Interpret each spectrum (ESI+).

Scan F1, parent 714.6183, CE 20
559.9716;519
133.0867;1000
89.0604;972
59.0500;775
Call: Best ion formula, uncertain: C47H81NNaO2+. Another ion of the same compound would help confirm this. Estimated probability 0.69. RT 1.0 min.
Peak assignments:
m/z 59.0500 C3H7O+

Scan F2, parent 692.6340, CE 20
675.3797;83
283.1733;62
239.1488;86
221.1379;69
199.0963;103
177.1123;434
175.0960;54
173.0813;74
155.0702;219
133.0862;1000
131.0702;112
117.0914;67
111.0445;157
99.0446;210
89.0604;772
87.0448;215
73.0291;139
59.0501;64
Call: Best ion formula, uncertain: C47H82NO2+. A better scan would help confirm this. Some main peaks are unassigned, so the spectrum may be mixed. RT 1.0 min.

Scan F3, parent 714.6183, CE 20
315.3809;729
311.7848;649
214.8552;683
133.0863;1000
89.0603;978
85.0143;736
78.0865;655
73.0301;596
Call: Best ion formula, uncertain: C47H81NNaO2+. Another ion of the same compound would help confirm this. Some main peaks are unassigned, so the spectrum may be mixed. RT 1.1 min.

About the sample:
Sample origin: Homo sapiens
Instrument: Thermo Q Exactive Plus Orbitrap
Material: adipose tissue
Clinical group: lean
This injection: depot location: Subcutaneous
Title: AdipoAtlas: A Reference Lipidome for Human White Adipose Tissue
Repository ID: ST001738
